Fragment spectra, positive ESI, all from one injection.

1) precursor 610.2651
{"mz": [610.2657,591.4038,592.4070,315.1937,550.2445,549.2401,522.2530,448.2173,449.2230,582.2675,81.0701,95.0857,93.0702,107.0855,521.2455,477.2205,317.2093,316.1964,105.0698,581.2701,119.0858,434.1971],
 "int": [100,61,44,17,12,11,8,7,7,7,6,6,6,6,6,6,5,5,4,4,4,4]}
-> Mass differences fit C2H4O2 to 550.2445. Small ions: 119.0858 C9H11+, 107.0855 C8H11+, 105.0698 C8H9+, 95.0857 C7H11+, 93.0702 C7H9+, 81.0701 C6H9+. Retention 14.1 min.

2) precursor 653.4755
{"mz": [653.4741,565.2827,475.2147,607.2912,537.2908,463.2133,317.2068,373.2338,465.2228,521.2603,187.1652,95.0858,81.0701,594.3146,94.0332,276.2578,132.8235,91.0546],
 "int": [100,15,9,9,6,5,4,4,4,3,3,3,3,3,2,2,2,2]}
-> Tentative composition C39H66NaO6+. The call may need more than this one scan. Retention 15.5 min.

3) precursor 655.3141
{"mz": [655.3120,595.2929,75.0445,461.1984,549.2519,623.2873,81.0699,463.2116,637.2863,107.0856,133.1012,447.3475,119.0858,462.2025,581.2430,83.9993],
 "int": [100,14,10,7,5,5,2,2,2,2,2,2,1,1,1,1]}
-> Ion C37H43N4O7+, likely [M+H]+ of C37H42N4O7; structure open. Likely class: Tetrapyrroles and derivatives. Retention 14.4 min.
Structure candidates for C37H42N4O7 [M+H]+, most likely first: C=Cc1c(C)c2cc3[nH]c(cc4nc(c(CC(=O)OC)c5nc(cc1[nH]2)C(C)=C5C(=O)OC)C(CCC(=O)OC)C4C)c(C)c3CCO, p=0.44 | C=Cc1c2[nH]c(c1C)C=C1NC(=C(C(=O)C(=O)OC)c3[nH]c(c(C)c3C(=O)OC)C=c3[nH]c(c(C)c3CC)=C2)C(CCC(=O)OC)C1C, p=0.08 | CCC1c2cc3[nH]c4c(c3C)C(=O)C(C(=O)OC)c4c3nc(cc4[nH]c(cc(n2)C1C)c(C(C)=O)c4C)C(C)C3CCC(=O)OCCO, p=0.04 | none of these, p=0.44
Annotated peaks: 655.3120 C37H43N4O7+ precursor | 623.2873 C36H39N4O6+ loss of CH4O | 595.2929 C35H39N4O5+ loss of C2H4O2 | 463.2116 C28H31O6+ loss of C9H12N4O | 461.1984 C29H25N4O2+ loss of C8H18O5 | 133.1012 C10H13+ | 119.0858 C9H11+ | 107.0856 C8H11+ | 81.0699 C6H9+ | 75.0445 C3H7O2+

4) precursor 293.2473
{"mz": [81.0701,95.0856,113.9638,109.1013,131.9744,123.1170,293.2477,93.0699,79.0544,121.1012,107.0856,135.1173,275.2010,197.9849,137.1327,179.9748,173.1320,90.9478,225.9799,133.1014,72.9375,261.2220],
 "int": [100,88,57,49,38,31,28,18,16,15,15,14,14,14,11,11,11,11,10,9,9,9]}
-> Ion C19H33O2+, likely [M+H]+ of C19H32O2; structure open. Likely class: Fatty Acyls. Retention 15.7 min.
Annotated peaks: 293.2477 C19H33O2+ precursor | 261.2220 C18H29O+ loss of CH4O | 137.1327 C10H17+ loss of C9H16O2 | 135.1173 C10H15+ loss of C9H18O2 | 133.1014 C10H13+ loss of C9H20O2 | 123.1170 C9H15+ loss of C10H18O2 | 121.1012 C9H13+ loss of C10H20O2 | 109.1013 C8H13+ loss of C11H20O2 | 107.0856 C8H11+ loss of C11H22O2 | 95.0856 C7H11+ loss of C12H22O2 | 93.0699 C7H9+ | 81.0701 C6H9+ | 79.0544 C6H7+

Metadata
Species named by the depositors: Solanum lycopersicum
Mass spectrometer: Q Exactive
Extract: methanol-water (1:1)
Method: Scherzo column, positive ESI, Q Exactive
Dataset: Tomato Endophyte Positive Mode
Repository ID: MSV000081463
